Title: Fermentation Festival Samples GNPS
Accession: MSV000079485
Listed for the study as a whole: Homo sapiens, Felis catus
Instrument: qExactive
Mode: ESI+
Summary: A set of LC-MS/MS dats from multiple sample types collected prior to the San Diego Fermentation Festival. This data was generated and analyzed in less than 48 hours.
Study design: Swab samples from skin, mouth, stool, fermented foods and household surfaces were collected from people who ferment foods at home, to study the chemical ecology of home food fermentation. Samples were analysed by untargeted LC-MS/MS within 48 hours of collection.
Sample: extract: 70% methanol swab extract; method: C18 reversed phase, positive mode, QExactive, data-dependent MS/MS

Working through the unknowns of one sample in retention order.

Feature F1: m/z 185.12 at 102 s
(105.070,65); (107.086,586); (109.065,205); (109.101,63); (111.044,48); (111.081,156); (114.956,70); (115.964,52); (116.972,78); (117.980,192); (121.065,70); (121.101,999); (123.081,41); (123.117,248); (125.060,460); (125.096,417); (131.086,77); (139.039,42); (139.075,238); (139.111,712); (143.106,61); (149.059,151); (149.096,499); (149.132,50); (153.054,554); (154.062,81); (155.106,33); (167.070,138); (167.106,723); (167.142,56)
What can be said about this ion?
By mass alone: 131.086 C10H11+.

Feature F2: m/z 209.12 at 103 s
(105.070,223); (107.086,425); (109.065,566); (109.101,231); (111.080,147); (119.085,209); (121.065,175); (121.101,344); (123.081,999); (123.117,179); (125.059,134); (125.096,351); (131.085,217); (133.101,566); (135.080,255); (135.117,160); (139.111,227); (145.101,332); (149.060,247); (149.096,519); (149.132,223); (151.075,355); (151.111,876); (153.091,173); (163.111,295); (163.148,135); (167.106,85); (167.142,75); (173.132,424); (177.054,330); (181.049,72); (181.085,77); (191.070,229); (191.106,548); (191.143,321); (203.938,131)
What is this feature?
No annotation.

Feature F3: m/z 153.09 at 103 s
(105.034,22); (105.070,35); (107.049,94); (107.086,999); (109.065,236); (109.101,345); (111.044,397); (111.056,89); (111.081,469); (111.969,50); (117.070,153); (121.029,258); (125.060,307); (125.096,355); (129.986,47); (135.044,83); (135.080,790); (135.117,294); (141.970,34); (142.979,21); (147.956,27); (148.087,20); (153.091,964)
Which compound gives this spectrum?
By mass alone: 135.080 C9H11O+, 125.096 C8H13O+, 125.060 C7H9O2+, 111.081 C7H11O+, 111.056 C5H7N2O+, 111.044 C6H7O2+, 109.101 C8H13+, 109.065 C7H9O+, 107.086 C8H11+, 107.049 C7H7O+.

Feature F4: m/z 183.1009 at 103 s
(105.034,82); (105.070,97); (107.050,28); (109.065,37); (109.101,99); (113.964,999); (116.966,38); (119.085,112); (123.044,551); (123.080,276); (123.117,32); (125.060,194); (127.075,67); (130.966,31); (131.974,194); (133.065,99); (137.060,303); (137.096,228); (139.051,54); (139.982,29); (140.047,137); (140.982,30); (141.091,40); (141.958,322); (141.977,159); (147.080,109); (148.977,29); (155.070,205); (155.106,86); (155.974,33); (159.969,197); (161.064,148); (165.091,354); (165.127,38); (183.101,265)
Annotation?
By mass alone: 155.106 C9H15O2+, 155.070 C8H11O3+, 137.096 C9H13O+, 127.075 C7H11O2+, 125.060 C7H9O2+, 123.080 C8H11O+, 123.044 C7H7O2+, 119.085 C9H11+, 109.101 C8H13+, 105.070 C8H9+.

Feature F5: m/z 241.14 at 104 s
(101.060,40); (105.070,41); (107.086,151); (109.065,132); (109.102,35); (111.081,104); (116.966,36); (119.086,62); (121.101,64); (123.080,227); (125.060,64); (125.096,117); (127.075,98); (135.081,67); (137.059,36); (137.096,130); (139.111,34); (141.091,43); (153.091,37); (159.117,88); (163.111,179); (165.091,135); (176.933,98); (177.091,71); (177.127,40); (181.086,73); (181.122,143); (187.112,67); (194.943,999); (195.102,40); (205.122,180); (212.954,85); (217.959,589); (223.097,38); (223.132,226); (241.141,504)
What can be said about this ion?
No confident match or formula.

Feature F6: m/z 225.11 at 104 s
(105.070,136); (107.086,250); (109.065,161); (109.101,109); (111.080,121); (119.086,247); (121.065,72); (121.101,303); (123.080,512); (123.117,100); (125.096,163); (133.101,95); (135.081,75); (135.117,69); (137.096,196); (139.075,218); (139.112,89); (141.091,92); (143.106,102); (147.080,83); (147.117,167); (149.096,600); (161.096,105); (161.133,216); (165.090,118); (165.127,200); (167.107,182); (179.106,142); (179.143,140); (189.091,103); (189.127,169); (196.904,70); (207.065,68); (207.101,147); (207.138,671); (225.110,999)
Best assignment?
By mass alone: 149.096 C10H13O+, 141.091 C8H13O2+, 139.112 C9H15O+, 137.096 C9H13O+, 125.096 C8H13O+, 123.117 C9H15+, 111.080 C7H11O+, 109.101 C8H13+.

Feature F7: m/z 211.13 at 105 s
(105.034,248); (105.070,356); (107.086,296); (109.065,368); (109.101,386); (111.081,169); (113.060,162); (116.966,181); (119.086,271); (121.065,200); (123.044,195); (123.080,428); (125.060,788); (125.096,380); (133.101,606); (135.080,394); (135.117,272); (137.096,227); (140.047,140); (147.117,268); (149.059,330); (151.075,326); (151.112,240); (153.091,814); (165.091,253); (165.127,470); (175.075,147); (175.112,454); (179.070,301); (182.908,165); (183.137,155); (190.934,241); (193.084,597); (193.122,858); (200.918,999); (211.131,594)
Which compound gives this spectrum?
By mass alone: 137.096 C9H13O+, 135.080 C9H11O+.

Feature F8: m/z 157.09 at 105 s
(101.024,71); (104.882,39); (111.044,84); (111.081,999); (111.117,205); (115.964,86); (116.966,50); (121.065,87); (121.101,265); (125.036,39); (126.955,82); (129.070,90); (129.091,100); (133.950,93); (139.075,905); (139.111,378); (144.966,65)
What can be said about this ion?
By mass alone: 129.070 C10H9+.

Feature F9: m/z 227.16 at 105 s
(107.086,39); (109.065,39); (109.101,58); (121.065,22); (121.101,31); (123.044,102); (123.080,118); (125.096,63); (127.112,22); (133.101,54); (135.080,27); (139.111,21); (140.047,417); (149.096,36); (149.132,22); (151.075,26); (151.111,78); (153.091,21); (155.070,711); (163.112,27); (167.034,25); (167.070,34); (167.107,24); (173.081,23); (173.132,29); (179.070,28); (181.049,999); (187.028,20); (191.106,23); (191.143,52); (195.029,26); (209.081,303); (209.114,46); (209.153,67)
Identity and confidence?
Not annotated.

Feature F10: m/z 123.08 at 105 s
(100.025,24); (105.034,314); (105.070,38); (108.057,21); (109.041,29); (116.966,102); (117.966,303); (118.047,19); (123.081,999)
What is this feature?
By mass alone: 105.070 C8H9+.

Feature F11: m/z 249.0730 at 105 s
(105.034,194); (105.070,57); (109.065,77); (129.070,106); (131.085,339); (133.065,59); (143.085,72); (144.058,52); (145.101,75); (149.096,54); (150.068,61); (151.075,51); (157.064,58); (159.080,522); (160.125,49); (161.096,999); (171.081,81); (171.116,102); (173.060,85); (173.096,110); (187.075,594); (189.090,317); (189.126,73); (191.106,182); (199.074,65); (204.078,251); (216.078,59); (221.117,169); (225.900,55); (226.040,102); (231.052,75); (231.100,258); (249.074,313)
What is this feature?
By mass alone: 149.096 C10H13O+, 109.065 C7H9O+, 105.070 C8H9+.

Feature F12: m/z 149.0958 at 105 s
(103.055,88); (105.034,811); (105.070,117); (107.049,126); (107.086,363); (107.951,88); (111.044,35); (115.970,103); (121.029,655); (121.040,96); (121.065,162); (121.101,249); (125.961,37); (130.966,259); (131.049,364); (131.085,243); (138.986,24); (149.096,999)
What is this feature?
By mass alone: 131.085 C10H11+, 121.065 C8H9O+, 107.086 C8H11+, 107.049 C7H7O+, 105.070 C8H9+, 103.055 C8H7+.

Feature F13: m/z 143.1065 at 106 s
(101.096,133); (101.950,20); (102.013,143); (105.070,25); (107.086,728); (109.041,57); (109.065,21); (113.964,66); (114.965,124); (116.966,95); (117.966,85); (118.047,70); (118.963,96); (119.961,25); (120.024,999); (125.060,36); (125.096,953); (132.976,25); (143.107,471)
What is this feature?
By mass alone: 125.096 C8H13O+, 101.096 C6H13O+.

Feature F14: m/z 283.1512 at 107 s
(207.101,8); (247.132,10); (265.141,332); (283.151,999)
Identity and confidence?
No annotation.

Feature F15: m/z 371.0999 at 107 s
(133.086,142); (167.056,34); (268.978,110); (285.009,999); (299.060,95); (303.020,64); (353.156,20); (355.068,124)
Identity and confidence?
Reads as siloxane background ion.

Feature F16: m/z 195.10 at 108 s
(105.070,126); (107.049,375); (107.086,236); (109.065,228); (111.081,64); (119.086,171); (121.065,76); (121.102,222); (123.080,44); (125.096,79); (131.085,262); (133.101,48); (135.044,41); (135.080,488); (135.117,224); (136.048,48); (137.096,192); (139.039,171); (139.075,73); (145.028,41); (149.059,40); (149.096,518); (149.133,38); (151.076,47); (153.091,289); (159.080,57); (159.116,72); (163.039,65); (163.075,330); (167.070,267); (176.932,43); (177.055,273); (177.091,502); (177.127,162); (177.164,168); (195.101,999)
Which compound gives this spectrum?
By mass alone: 149.096 C10H13O+, 137.096 C9H13O+, 135.117 C10H15+, 135.080 C9H11O+, 133.101 C10H13+, 131.085 C10H11+, 125.096 C8H13O+, 123.080 C8H11O+, 121.065 C8H9O+, 119.086 C9H11+, 111.081 C7H11O+, 109.065 C7H9O+, 107.086 C8H11+, 107.049 C7H7O+, 105.070 C8H9+.
